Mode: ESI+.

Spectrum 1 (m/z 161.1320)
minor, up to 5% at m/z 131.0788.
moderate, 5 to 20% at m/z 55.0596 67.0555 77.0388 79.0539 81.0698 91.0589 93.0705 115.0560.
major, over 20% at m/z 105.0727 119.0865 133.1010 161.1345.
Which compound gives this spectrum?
Precursor loses C2H4 to 133.1010, C3H6 to 119.0865, C5H8 to 93.0705. Low-mass fragments fit 133.1010 C10H13+, 119.0865 C9H11+, 93.0705 C7H9+, 81.0698 C6H9+, 79.0539 C6H7+, 77.0388 C6H5+. No formula scored well. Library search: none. RT 657 s.

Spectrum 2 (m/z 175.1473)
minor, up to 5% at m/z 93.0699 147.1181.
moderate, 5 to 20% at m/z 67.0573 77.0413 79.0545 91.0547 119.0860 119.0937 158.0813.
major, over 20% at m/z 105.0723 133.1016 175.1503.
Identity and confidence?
Precursor loses C3H6 to 133.1016, C4H8 to 119.0860. Low-mass fragments fit 133.1016 C10H13+, 119.0860 C9H11+, 93.0699 C7H9+, 91.0547 C7H7+, 79.0545 C6H7+. Often a marker: 91.0547 (benzyl or tropylium); isomers are possible. No formula scored well. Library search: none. RT 657 s.

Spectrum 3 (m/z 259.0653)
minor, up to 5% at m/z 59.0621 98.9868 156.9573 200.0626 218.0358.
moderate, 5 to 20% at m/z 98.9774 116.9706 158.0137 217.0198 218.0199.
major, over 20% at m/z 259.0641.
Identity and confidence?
Probably not a sample metabolite as such: iron adduct ion, FeC13H17NO+. RT 662 s.

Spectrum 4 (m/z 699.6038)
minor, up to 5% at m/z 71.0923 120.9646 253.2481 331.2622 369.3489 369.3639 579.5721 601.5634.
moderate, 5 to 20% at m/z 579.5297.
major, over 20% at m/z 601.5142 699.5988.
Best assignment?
Reads as inorganic or metal-containing ion. RT 663 s.

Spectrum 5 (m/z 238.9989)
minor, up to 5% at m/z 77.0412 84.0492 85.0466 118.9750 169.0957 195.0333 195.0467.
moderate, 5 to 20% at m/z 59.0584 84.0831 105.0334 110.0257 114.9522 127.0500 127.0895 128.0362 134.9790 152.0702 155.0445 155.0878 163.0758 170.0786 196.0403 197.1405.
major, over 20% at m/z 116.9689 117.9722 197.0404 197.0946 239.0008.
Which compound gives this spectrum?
No formula scored well. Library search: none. RT 684 s.

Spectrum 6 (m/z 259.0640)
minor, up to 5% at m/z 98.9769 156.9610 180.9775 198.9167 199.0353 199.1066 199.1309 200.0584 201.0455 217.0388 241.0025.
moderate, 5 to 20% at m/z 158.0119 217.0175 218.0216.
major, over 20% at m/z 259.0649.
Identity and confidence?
Probably not a sample metabolite as such: iron adduct ion, FeC13H17NO+. RT 693 s.

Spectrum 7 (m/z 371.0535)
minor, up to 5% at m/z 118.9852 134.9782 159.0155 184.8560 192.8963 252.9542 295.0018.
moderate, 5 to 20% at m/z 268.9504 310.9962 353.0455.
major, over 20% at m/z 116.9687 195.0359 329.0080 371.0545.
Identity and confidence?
Reads as metal adduct ion. RT 774 s.

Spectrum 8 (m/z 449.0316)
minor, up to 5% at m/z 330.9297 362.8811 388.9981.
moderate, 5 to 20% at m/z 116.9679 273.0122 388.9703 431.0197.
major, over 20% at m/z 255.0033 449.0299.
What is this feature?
Reads as inorganic or metal-containing ion. RT 777 s.

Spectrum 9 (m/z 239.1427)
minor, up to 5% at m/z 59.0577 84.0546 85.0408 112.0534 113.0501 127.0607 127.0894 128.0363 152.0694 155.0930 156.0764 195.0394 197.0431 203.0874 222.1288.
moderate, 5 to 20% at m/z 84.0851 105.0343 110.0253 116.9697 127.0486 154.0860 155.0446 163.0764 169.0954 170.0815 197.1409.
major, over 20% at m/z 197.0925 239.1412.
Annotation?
No formula scored well. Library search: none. RT 797 s.

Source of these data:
Sample origin: Homo sapiens
Study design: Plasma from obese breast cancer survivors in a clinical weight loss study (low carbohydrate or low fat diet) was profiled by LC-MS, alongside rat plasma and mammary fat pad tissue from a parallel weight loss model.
Method: QTOF positive mode
Material: plasma
Data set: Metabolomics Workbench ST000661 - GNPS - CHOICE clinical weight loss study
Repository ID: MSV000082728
